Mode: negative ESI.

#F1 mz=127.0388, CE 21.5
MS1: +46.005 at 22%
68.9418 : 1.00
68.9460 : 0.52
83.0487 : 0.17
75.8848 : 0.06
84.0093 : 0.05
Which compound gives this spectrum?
Neutral losses: CO2 to 83.0487. RT = 831 s

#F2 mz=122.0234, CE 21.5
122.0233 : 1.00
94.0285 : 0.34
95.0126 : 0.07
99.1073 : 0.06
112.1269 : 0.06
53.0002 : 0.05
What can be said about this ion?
Neutral losses: HCN to 95.0126, CO to 94.0285. RT = 812 s

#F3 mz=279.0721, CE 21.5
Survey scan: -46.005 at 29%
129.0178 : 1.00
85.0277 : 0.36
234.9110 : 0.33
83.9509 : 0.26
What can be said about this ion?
Tentative composition C10H15O9-. A better scan would help confirm this. RT = 496 s

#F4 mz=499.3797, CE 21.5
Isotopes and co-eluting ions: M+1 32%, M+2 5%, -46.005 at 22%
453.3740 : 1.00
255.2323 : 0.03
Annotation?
Tentative composition C32H51O4-. Confidence 0.84. RT = 769 s.
Annotated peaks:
453.3740: C31H49O2- (loss of CH2O2)

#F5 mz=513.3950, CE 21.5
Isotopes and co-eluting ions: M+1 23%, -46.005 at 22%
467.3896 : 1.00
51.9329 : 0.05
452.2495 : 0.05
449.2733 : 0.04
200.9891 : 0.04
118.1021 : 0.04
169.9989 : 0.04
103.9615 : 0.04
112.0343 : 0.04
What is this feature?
Tentative composition C33H53O4-. Class: Prenol lipids. Confidence 0.88. RT = 842 s.
Annotated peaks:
467.3896: C32H51O2- (loss of CH2O2)

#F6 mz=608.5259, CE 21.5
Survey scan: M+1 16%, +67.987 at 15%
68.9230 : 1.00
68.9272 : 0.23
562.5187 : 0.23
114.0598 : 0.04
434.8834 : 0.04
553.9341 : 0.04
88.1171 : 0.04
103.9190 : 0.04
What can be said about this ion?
Tentative composition C37H70NO5-. Some main peaks are unassigned, so the spectrum may be mixed. RT = 899 s

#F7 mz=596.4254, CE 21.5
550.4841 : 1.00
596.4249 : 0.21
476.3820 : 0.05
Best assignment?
Tentative composition C34H59O8-. What was isolated is the M+1 isotope of that ion. The spectrum may be mixed. RT = 798 s

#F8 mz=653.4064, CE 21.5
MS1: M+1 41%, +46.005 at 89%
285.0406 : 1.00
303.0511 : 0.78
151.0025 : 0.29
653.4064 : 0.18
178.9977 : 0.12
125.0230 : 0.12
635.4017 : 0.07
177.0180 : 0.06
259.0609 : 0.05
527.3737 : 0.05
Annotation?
Tentatively CCCCCCCCCCCCCCCCCCCCCCCC(=O)OC1C(=O)c2c(O)cc(O)cc2OC1c1ccc(O)c(O)c1 or a related isomer (C39H58O8, [M-H]-). Confidence 0.52. RT = 913 s.
Annotated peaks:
653.4064: C39H57O8- (precursor)
527.3737: C33H51O5-
303.0511: C15H11O7-
285.0406: C15H9O6-
259.0609: C14H11O5-
Possible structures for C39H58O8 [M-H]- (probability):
CCCCCCCCCCCCCCCCCCCCCCCC(=O)OC1C(=O)c2c(O)cc(O)cc2OC1c1ccc(O)c(O)c1, p=0.52
something else, p=0.48

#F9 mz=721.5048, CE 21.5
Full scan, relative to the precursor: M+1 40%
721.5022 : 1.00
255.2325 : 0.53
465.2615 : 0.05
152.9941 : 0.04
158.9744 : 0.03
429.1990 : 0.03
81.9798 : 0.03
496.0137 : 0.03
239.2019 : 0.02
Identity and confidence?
Ion C38H74O10P-, likely [M-H]- of C38H75O10P; structure open. Class: Glycerophospholipids. Confidence 0.94. RT = 810 s.
Annotated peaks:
721.5022: C38H74O10P- (precursor)
465.2615: C22H42O8P-
255.2325: C16H31O2-
239.2019: C15H27O2-

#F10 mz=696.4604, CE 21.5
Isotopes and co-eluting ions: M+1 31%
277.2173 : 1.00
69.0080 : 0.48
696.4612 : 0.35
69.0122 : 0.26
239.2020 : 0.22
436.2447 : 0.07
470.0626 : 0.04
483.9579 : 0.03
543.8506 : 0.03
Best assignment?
Tentative composition C38H67NO8P-. RT = 657 s.
Annotated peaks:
696.4612: C38H67NO8P- (precursor)
277.2173: C18H29O2-
239.2020: C15H27O2-

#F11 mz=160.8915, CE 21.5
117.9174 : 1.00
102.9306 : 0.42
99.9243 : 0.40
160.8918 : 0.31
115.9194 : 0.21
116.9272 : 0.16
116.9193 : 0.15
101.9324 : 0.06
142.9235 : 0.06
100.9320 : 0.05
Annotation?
Likely inorganic or metal-containing ion. Confidence 0.80. The spectrum may be mixed. RT = 605 s

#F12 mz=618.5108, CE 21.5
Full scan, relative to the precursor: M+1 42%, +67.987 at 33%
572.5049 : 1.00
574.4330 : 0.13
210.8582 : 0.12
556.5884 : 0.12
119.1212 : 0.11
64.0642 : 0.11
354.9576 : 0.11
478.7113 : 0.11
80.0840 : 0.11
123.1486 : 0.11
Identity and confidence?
Tentative composition C38H68NO5-. RT = 831 s

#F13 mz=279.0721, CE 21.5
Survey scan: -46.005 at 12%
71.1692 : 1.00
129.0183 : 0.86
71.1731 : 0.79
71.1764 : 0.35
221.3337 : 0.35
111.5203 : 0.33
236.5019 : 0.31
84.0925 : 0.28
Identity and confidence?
Tentative composition C10H15O9-. A better scan would help confirm this. RT = 676 s

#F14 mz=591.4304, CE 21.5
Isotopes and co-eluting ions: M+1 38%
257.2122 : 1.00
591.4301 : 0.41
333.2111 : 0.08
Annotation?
Candidate ion formulas, none certain: C32H63O7S- (score 0.14, explains 70%). RT = 635 s

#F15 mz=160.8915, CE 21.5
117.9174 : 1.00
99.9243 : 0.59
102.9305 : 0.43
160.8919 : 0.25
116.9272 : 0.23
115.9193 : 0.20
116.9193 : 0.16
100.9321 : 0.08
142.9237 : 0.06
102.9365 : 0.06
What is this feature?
Likely inorganic or metal-containing ion. Confidence 0.80. The spectrum may be mixed. RT = 563 s

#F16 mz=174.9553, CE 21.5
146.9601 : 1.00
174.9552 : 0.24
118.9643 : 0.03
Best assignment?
Likely inorganic or metal-containing ion. Confidence 0.80. RT = 862 s

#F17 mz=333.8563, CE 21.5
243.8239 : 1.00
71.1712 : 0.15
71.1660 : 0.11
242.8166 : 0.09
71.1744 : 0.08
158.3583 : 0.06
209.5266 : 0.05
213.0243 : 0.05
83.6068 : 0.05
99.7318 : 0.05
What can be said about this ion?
Likely inorganic or metal-containing ion. A better scan would help confirm this. Confidence 0.78. RT = 595 s

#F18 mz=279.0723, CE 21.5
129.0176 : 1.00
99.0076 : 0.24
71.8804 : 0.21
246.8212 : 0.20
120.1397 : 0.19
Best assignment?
Composition C10H15O9-; not identified further. A better scan would help confirm this. RT = 571 s

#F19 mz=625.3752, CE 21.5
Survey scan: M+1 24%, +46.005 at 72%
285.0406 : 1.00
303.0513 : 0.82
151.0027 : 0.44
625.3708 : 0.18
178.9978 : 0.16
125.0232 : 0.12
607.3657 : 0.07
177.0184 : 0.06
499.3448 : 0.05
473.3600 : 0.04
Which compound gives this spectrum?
Tentatively CCCCCCCCCCCCCCCCCCCCCC(=O)OC1C(=O)c2c(O)cc(O)cc2OC1c1ccc(O)c(O)c1 or a related isomer (C37H54O8, [M-H]-). Confidence 0.66. RT = 772 s.
Annotated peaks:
625.3708: C37H53O8- (precursor)
303.0513: C15H11O7-
285.0406: C15H9O6-
177.0184: C9H5O4-
Possible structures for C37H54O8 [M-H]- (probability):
CCCCCCCCCCCCCCCCCCCCCC(=O)OC1C(=O)c2c(O)cc(O)cc2OC1c1ccc(O)c(O)c1, p=0.66
something else, p=0.34

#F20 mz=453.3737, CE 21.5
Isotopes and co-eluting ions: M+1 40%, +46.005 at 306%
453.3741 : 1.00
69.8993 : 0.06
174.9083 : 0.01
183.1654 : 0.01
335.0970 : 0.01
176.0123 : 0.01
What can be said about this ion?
Tentative composition C31H49O2-. RT = 773 s

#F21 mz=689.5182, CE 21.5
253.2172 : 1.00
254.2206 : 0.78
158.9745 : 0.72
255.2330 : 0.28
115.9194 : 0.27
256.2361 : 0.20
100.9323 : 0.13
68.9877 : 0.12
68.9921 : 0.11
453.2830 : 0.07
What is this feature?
Likely inorganic or metal-containing ion. A better scan would help confirm this. Confidence 0.78. The spectrum may be mixed. RT = 845 s

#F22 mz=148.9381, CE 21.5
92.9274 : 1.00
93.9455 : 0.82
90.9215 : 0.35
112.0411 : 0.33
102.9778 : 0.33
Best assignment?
Likely inorganic or metal-containing ion. Confidence 0.65. The spectrum may be mixed. RT = 616 s

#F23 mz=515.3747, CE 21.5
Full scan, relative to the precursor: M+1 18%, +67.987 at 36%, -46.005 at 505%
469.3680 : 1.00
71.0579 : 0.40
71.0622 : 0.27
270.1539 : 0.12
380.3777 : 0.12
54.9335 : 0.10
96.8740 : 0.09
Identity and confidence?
Tentative composition C32H51O5-. Some main peaks are unassigned, so the spectrum may be mixed. RT = 652 s

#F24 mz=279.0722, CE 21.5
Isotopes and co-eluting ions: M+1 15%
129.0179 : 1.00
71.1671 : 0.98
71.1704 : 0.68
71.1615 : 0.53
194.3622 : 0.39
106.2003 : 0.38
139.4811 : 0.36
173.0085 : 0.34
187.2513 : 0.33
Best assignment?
Tentative composition C10H15O9-. A better scan would help confirm this. RT = 869 s

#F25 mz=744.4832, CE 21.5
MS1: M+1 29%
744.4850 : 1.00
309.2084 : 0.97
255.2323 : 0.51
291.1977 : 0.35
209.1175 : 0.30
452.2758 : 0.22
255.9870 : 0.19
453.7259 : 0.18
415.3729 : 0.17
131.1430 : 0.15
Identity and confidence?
Composition C39H71NO10P-; not identified further. RT = 526 s

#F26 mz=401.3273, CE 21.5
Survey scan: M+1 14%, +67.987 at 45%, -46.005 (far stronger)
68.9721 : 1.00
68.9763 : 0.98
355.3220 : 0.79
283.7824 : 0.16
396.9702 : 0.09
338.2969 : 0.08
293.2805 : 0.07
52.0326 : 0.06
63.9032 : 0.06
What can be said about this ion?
Composition C23H45O5-; not identified further. A better scan would help confirm this. Some main peaks are unassigned, so the spectrum may be mixed. RT = 637 s

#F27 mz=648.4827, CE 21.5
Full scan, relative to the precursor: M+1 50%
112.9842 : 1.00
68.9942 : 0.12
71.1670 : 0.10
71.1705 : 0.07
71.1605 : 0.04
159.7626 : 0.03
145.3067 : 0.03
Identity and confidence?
Tentative composition C36H67NNaO7-. Another ion of the same compound would help confirm this. RT = 861 s

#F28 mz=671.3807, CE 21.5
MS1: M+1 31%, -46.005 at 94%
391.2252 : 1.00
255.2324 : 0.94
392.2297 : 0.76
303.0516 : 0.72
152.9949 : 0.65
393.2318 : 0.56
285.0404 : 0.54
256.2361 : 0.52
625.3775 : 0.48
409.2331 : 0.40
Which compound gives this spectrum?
Composition C38H55O10-; not identified further. Another ion of the same compound would help confirm this. RT = 774 s

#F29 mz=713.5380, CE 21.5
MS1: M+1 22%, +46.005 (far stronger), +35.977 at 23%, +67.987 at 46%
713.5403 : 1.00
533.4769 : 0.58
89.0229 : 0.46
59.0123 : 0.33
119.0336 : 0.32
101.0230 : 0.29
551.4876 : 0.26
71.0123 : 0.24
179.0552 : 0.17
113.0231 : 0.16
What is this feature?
Tentative composition C40H74NO9-. What was isolated is the M+1 isotope of that ion. RT = 713 s

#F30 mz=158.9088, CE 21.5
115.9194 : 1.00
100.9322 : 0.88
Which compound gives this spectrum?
Likely inorganic or metal-containing ion. Confidence 0.80. The spectrum may be mixed. RT = 717 s

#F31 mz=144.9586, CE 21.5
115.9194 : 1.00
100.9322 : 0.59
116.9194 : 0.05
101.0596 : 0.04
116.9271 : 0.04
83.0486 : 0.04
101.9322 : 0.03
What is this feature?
Likely inorganic or metal-containing ion. Confidence 0.80. The spectrum may be mixed. RT = 717 s

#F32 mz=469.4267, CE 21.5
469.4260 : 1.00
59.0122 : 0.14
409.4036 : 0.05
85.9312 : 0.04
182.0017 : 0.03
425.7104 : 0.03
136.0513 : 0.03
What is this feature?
Tentative composition C29H57O4-. RT = 714 s

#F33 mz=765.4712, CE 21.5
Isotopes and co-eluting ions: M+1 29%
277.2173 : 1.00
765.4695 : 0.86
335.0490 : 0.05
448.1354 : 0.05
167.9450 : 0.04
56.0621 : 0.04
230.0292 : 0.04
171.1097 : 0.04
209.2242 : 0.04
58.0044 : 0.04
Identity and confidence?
Tentative composition C42H70O10P-. RT = 585 s.
Annotated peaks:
765.4695: C42H70O10P- (precursor)
277.2173: C18H29O2-

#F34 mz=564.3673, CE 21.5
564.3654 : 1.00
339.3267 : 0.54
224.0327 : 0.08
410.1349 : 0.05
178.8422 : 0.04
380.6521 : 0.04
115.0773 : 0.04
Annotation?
Tentative composition C28H55NO8P-. Confidence 0.80. RT = 525 s.
Annotated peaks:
564.3654: C28H55NO8P- (precursor)
339.3267: C22H43O2-
224.0327: C6H11NO6P-
115.0773: C6H11O2-

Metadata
Sample origin: Solanum lycopersicum
Instrument: Thermo Q Exactive Plus Orbitrap
Treatment: hypoxia (48 h waterlogging)
Method: C30 reversed phase, negative mode
Material: roots
Strain: Moneymaker
Extract: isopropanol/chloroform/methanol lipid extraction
Sample metadata: chromatography: Reversed phase; Thermo Accucore C30 (150 x 2.1mm,2.6um)
Project: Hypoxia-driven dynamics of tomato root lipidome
